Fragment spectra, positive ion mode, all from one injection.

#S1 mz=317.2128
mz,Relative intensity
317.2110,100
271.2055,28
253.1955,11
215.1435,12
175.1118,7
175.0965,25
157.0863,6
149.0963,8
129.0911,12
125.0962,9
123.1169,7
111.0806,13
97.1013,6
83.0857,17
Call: Best ion formula, uncertain: C20H29O3+. (p = 0.80). Retention 249 s.
Fragment ions: 83.0857 C6H11+; 97.1013 C7H13+; 111.0806 C7H11O+; 123.1169 C9H15+ (loss of C11H14O3); 129.0911 C7H13O2+ (loss of C13H16O); 149.0963 C10H13O+ (loss of C10H16O2); 157.0863 C8H13O3+ (loss of C12H16); 175.1118 C12H15O+ (loss of C8H14O2); 215.1435 C15H19O+ (loss of C5H10O2); 253.1955 C19H25+ (loss of CH2O2 + H2O); 271.2055 C19H27O+ (loss of CH2O2); 317.2110 C20H29O3+ precursor

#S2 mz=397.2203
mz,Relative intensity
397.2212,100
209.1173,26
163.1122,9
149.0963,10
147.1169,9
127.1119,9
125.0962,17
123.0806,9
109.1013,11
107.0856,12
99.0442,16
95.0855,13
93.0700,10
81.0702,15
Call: Best ion formula, uncertain: C21H33O7+. Another ion of the same compound would help confirm this. (p = 0.78). Retention 228 s.
Fragment ions: 81.0702 C6H9+; 93.0700 C7H9+; 95.0855 C7H11+; 99.0442 C5H7O2+; 107.0856 C8H11+; 109.1013 C8H13+; 127.1119 C8H15O+; 147.1169 C11H15+; 149.0963 C10H13O+; 163.1122 C11H15O+; 209.1173 C12H17O3+ (loss of C9H16O4); 397.2212 C21H33O7+ precursor

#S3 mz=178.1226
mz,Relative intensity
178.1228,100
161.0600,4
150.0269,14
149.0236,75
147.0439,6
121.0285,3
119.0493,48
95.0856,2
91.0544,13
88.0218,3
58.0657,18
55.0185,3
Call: C11H16NO+; most likely C11H16NO as [M]+. No structure assigned. Retention 283 s.

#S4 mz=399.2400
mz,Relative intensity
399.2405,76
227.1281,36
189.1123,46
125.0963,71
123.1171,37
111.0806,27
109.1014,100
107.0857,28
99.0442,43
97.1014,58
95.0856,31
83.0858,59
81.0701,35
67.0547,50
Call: Best ion formula, uncertain: C21H35O7+. This scan alone may not settle the call. (p = 0.74). Retention 250 s.
Fragment ions: 67.0547 C5H7+; 81.0701 C6H9+; 83.0858 C6H11+; 95.0856 C7H11+; 97.1014 C7H13+; 99.0442 C5H7O2+; 107.0857 C8H11+; 109.1014 C8H13+; 111.0806 C7H11O+; 123.1171 C9H15+; 189.1123 C9H17O4+; 227.1281 C12H19O4+ (loss of C9H16O3); 399.2405 C21H35O7+ precursor

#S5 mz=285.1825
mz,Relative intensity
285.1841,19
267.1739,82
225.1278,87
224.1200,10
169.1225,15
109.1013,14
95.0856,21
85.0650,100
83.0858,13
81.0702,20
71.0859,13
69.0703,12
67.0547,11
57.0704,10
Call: Best ion formula, uncertain: C19H25O2+. (p = 0.79). Retention 290 s.
Fragment ions: 57.0704 C4H9+; 67.0547 C5H7+; 69.0703 C5H9+; 71.0859 C5H11+; 81.0702 C6H9+; 83.0858 C6H11+; 85.0650 C5H9O+; 95.0856 C7H11+ (loss of C12H14O2); 109.1013 C8H13+ (loss of C11H12O2); 169.1225 C10H17O2+ (loss of C9H8); 225.1278 C16H17O+ (loss of C3H8O); 267.1739 C19H23O+ (loss of H2O); 285.1841 C19H25O2+ precursor

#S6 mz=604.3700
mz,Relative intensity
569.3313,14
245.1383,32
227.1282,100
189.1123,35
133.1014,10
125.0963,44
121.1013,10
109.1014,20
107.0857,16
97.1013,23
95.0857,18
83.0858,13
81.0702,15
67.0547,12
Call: Best ion formula, uncertain: C30H54NO11+. Retention 310 s.
Fragment ions: 67.0547 C5H7+; 81.0702 C6H9+; 83.0858 C6H11+; 95.0857 C7H11+; 97.1013 C7H13+; 107.0857 C8H11+; 109.1014 C8H13+; 189.1123 C9H17O4+; 227.1282 C12H19O4+; 245.1383 C12H21O5+; 569.3313 C30H49O10+ (loss of H2O + NH3)

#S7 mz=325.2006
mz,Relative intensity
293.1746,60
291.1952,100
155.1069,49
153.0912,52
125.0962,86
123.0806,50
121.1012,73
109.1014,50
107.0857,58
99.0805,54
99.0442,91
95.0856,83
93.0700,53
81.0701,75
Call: Composition C18H29O5+; not identified further. (p = 0.99). Retention 239 s.
Fragment ions: 81.0701 C6H9+; 93.0700 C7H9+; 95.0856 C7H11+; 99.0442 C5H7O2+; 99.0805 C6H11O+; 107.0857 C8H11+; 109.1014 C8H13+; 153.0912 C9H13O2+ (loss of C9H16O3); 155.1069 C9H15O2+ (loss of C9H14O3); 293.1746 C17H25O4+ (loss of CH4O)

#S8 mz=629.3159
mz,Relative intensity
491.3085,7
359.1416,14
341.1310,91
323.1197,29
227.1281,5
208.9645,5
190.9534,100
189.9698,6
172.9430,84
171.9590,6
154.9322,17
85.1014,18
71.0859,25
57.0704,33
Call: Best ion formula, uncertain: C29H50NaO13+. Another ion of the same compound would help confirm this. Some main peaks are unassigned, so the spectrum may be mixed. Retention 277 s.

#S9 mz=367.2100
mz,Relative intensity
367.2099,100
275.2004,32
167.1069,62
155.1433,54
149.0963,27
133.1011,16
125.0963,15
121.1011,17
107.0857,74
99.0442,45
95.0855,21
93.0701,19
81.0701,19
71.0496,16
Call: Best ion formula, uncertain: C20H31O6+. This scan alone may not settle the call. (p = 0.80). Retention 252 s.
Fragment ions: 71.0496 C4H7O+; 81.0701 C6H9+; 93.0701 C7H9+; 95.0855 C7H11+; 99.0442 C5H7O2+; 107.0857 C8H11+; 149.0963 C10H13O+; 155.1433 C10H19O+; 167.1069 C10H15O2+; 275.2004 C18H27O2+ (loss of C2H4O4); 367.2099 C20H31O6+ precursor

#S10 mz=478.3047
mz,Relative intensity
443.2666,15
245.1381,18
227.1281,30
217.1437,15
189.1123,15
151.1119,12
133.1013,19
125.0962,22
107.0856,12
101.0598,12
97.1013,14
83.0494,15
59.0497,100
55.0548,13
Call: C23H44NO9+; most likely C23H40O9 as [M+NH4]+. No structure assigned. (p = 0.84). Retention 231 s.
Fragment ions: 55.0548 C4H7+; 59.0497 C3H7O+; 83.0494 C5H7O+; 97.1013 C7H13+; 101.0598 C5H9O2+; 107.0856 C8H11+; 151.1119 C10H15O+; 189.1123 C9H17O4+; 217.1437 C11H21O4+; 227.1281 C12H19O4+; 245.1381 C12H21O5+; 443.2666 C23H39O8+ (loss of H2O + NH3)

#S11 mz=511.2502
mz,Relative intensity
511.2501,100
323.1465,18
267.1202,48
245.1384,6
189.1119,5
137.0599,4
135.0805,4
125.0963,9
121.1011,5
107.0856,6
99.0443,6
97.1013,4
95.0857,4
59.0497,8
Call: Best ion formula, uncertain: C24H40NaO10+. (p = 0.88). Retention 237 s.
Fragment ions: 59.0497 C3H7O+; 95.0857 C7H11+; 97.1013 C7H13+; 99.0443 C5H7O2+; 107.0856 C8H11+; 135.0805 C9H11O+; 137.0599 C8H9O2+; 189.1119 C9H17O4+; 245.1384 C12H21O5+; 267.1202 C12H20NaO5+; 323.1465 C15H24NaO6+ (loss of C9H16O4); 511.2501 C24H40NaO10+ precursor

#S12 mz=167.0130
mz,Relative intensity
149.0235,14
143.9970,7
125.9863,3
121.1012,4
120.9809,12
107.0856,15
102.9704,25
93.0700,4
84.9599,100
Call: Probably not a sample metabolite as such: calcium adduct ion, CaC5H7N2O2+. This scan alone may not settle the call. (p = 0.87). Retention 237 s.

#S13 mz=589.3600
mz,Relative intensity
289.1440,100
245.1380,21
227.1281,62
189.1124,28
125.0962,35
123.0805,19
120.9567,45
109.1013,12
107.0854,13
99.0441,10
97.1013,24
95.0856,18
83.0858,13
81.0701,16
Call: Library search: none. Formula: undetermined. Small ions: 109.1013 C8H13+, 107.0854 C8H11+, 97.1013 C7H13+, 95.0856 C7H11+, 83.0858 C6H11+, 81.0701 C6H9+. Retention 289 s.

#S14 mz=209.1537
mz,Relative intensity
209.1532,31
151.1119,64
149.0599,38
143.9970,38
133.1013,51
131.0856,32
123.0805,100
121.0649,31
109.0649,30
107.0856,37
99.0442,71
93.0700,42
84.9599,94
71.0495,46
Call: C13H21O2+; most likely C13H20O2 as [M+H]+. No structure assigned. (p = 0.76). Retention 228 s.
Candidates for C13H20O2 [M+H]+, with the chance of each: CC(=O)C=CC12OC1(C)CCCC2(C)C: 0.11; 3,5,5-trimethyl-4-(3-oxobutyl)cyclohex-2-en-1-one, CC(=O)CCC1C(C)=CC(=O)CC1(C)C: 0.09; other: 0.80
Fragment ions: 71.0495 C4H7O+ (loss of C9H14O); 93.0700 C7H9+ (loss of C6H12O2); 99.0442 C5H7O2+ (loss of C8H14); 107.0856 C8H11+ (loss of C5H10O2); 109.0649 C7H9O+ (loss of C6H12O); 121.0649 C8H9O+ (loss of C5H12O); 131.0856 C10H11+ (loss of C3H10O2); 151.1119 C10H15O+ (loss of C3H6O); 209.1532 C13H21O2+ precursor

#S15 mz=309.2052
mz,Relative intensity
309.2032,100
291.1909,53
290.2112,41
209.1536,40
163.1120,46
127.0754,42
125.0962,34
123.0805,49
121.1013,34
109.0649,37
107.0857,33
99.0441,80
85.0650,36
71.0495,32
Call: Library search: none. Formula: undetermined. Small ions: 107.0857 C8H11+, 71.0495 C4H7O+. Retention 213 s.

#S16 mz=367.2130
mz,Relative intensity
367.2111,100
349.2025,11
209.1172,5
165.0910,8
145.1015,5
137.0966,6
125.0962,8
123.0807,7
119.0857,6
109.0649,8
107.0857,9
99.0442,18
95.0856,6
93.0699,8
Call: C20H31O6+; most likely C20H30O6 as [M+H]+. No structure assigned. (p = 0.82). Retention 205 s.
Fragment ions: 93.0699 C7H9+; 95.0856 C7H11+; 99.0442 C5H7O2+; 107.0857 C8H11+; 109.0649 C7H9O+; 119.0857 C9H11+; 137.0966 C9H13O+; 145.1015 C11H13+; 165.0910 C10H13O2+; 209.1172 C12H17O3+ (loss of C8H14O3); 349.2025 C20H29O5+ (loss of H2O); 367.2111 C20H31O6+ precursor

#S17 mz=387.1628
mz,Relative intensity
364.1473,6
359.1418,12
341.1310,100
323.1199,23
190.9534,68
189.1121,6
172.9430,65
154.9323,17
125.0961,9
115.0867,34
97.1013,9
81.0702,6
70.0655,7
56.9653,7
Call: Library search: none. Formula: undetermined. Small ions: 115.0867 C5H11N2O+, 97.1013 C7H13+, 81.0702 C6H9+, 70.0655 C4H8N+. Retention 288 s.

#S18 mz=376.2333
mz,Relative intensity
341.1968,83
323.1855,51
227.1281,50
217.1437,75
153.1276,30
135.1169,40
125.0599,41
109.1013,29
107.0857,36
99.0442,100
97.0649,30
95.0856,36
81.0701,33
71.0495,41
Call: C18H34NO7+; most likely C18H30O7 as [M+NH4]+. No structure assigned. This scan alone may not settle the call. (p = 0.79). Retention 238 s.
Fragment ions: 71.0495 C4H7O+; 81.0701 C6H9+; 95.0856 C7H11+; 97.0649 C6H9O+; 99.0442 C5H7O2+; 107.0857 C8H11+; 109.1013 C8H13+; 125.0599 C7H9O2+; 135.1169 C10H15+; 153.1276 C10H17O+; 217.1437 C11H21O4+ (loss of C7H13NO3); 227.1281 C12H19O4+ (loss of C6H15NO3); 323.1855 C18H27O5+ (loss of 2 H2O + NH3); 341.1968 C18H29O6+ (loss of H2O + NH3)

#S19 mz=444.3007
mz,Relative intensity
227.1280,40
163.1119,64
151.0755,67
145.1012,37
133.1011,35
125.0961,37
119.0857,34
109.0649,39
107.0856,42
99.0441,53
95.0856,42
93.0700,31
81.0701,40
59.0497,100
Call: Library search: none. Formula: undetermined. Small ions: 145.1012 C11H13+, 119.0857 C9H11+, 107.0856 C8H11+, 95.0856 C7H11+, 93.0700 C7H9+, 81.0701 C6H9+, 59.0497 C3H7O+. Retention 257 s.

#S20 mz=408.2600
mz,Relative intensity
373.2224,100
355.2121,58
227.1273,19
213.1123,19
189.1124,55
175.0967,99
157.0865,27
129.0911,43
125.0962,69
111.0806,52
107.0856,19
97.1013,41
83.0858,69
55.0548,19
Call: Best ion formula, uncertain: C19H38NO8+. Retention 231 s.
Fragment ions: 55.0548 C4H7+; 83.0858 C6H11+; 97.1013 C7H13+; 107.0856 C8H11+; 111.0806 C7H11O+; 129.0911 C7H13O2+; 157.0865 C8H13O3+; 175.0967 C8H15O4+; 189.1124 C9H17O4+; 213.1123 C11H17O4+ (loss of C8H21NO4); 355.2121 C19H31O6+ (loss of 2 H2O + NH3); 373.2224 C19H33O7+ (loss of H2O + NH3)

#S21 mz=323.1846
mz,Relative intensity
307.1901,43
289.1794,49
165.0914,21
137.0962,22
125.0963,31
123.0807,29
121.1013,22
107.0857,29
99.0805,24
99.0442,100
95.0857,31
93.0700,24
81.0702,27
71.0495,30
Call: Composition C18H27O5+; not identified further. This scan alone may not settle the call. (p = 0.95). Retention 233 s.
Fragment ions: 71.0495 C4H7O+; 81.0702 C6H9+; 93.0700 C7H9+; 95.0857 C7H11+; 99.0442 C5H7O2+; 99.0805 C6H11O+; 107.0857 C8H11+; 137.0962 C9H13O+ (loss of C9H14O4); 165.0914 C10H13O2+ (loss of C8H14O3)

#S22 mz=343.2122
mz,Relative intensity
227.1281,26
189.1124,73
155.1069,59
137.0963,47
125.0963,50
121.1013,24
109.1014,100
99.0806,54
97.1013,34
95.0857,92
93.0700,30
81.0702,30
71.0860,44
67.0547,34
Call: C18H31O6+; most likely C18H30O6 as [M+H]+. No structure assigned. (p = 0.87). Retention 293 s.
Fragment ions: 67.0547 C5H7+; 71.0860 C5H11+; 81.0702 C6H9+; 93.0700 C7H9+; 95.0857 C7H11+; 97.1013 C7H13+; 99.0806 C6H11O+; 109.1014 C8H13+; 137.0963 C9H13O+; 155.1069 C9H15O2+ (loss of C9H16O4); 189.1124 C9H17O4+ (loss of C9H14O2); 227.1281 C12H19O4+ (loss of C6H12O2)

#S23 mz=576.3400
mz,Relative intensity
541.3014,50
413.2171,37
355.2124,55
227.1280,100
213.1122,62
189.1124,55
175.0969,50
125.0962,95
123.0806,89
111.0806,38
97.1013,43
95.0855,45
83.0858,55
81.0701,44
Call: Best ion formula, uncertain: C28H50NO11+. (p = 0.56). Retention 268 s.
Fragment ions: 81.0701 C6H9+; 83.0858 C6H11+; 95.0855 C7H11+; 97.1013 C7H13+; 111.0806 C7H11O+; 175.0969 C8H15O4+; 189.1124 C9H17O4+; 213.1122 C11H17O4+; 227.1280 C12H19O4+; 355.2124 C19H31O6+; 413.2171 C21H33O8+ (loss of C7H17NO3); 541.3014 C28H45O10+ (loss of H2O + NH3)

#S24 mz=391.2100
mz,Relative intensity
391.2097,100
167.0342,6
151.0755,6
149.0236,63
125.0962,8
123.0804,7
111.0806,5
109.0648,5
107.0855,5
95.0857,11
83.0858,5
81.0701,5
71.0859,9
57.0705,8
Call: Best ion formula, uncertain: C20H32NaO6+. (p = 0.67). Retention 219 s.
Fragment ions: 57.0705 C4H9+; 71.0859 C5H11+; 81.0701 C6H9+; 83.0858 C6H11+; 95.0857 C7H11+; 107.0855 C8H11+; 109.0648 C7H9O+; 111.0806 C7H11O+; 149.0236 C8H5O3+; 151.0755 C9H11O2+; 167.0342 C8H7O4+; 391.2097 C20H32NaO6+ precursor

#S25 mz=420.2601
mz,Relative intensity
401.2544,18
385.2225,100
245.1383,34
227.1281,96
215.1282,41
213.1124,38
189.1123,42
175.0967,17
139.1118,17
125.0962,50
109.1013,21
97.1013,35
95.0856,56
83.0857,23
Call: Best ion formula, uncertain: C20H38NO8+. Retention 245 s.
Fragment ions: 83.0857 C6H11+; 95.0856 C7H11+; 97.1013 C7H13+; 109.1013 C8H13+; 139.1118 C9H15O+; 175.0967 C8H15O4+; 189.1123 C9H17O4+; 213.1124 C11H17O4+; 215.1282 C11H19O4+; 227.1281 C12H19O4+ (loss of C8H19NO4); 245.1383 C12H21O5+ (loss of C8H17NO3); 385.2225 C20H33O7+ (loss of H2O + NH3)

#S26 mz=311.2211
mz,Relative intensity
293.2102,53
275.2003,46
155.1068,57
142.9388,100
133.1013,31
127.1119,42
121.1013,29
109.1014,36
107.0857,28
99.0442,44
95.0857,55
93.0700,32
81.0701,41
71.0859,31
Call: Composition C18H31O4+; not identified further. (p = 1.00). Retention 279 s.
Fragment ions: 71.0859 C5H11+; 81.0701 C6H9+; 93.0700 C7H9+; 95.0857 C7H11+; 99.0442 C5H7O2+; 107.0857 C8H11+; 109.1014 C8H13+; 127.1119 C8H15O+ (loss of C10H16O3); 155.1068 C9H15O2+ (loss of C9H16O2); 275.2003 C18H27O2+ (loss of 2 H2O); 293.2102 C18H29O3+ (loss of H2O)

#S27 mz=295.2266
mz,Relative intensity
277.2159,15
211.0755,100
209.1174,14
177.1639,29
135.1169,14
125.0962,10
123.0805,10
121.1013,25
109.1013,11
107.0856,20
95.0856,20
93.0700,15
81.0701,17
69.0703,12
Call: C18H31O3+; most likely C18H30O3 as [M+H]+. No structure assigned. (p = 0.94). Retention 258 s.
Fragment ions: 69.0703 C5H9+; 81.0701 C6H9+; 93.0700 C7H9+; 95.0856 C7H11+; 107.0856 C8H11+ (loss of C10H20O3); 109.1013 C8H13+ (loss of C10H18O3); 135.1169 C10H15+ (loss of C8H16O3); 177.1639 C13H21+ (loss of C5H10O3); 209.1174 C12H17O3+ (loss of C6H14); 277.2159 C18H29O2+ (loss of H2O)

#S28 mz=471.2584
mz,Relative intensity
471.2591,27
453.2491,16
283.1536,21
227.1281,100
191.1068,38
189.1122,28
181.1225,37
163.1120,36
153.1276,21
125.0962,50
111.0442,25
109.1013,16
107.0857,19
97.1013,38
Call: Best ion formula, uncertain: C24H39O9+. (p = 0.88). Retention 246 s.
Fragment ions: 97.1013 C7H13+; 107.0857 C8H11+; 109.1013 C8H13+; 111.0442 C6H7O2+; 153.1276 C10H17O+; 163.1120 C11H15O+; 181.1225 C11H17O2+; 189.1122 C9H17O4+; 191.1068 C12H15O2+; 227.1281 C12H19O4+; 283.1536 C15H23O5+ (loss of C9H16O4); 453.2491 C24H37O8+ (loss of H2O); 471.2591 C24H39O9+ precursor

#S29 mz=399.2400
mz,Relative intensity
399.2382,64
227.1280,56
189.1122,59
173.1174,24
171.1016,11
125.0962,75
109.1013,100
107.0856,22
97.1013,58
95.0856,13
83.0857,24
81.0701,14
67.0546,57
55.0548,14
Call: C21H35O7+; most likely C21H34O7 as [M+H]+. No structure assigned. (p = 0.72). Retention 261 s.
Fragment ions: 55.0548 C4H7+; 67.0546 C5H7+; 81.0701 C6H9+; 83.0857 C6H11+; 95.0856 C7H11+; 97.1013 C7H13+; 107.0856 C8H11+; 109.1013 C8H13+; 171.1016 C9H15O3+; 173.1174 C9H17O3+; 189.1122 C9H17O4+; 227.1280 C12H19O4+ (loss of C9H16O3); 399.2382 C21H35O7+ precursor

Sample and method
Organism or sample type: Homo sapiens
Acquired on: Q Exactive
Study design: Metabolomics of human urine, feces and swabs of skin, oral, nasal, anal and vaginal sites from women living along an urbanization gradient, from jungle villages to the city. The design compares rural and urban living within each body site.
Material: oral cavity
Clinical group: healthy
Extract: ethanol-water (9:1)
Method: C18 positive ESI, Q Exactive
Project: Amerindians UrbanizationGradient
Tags: feces, urine, skin, urban
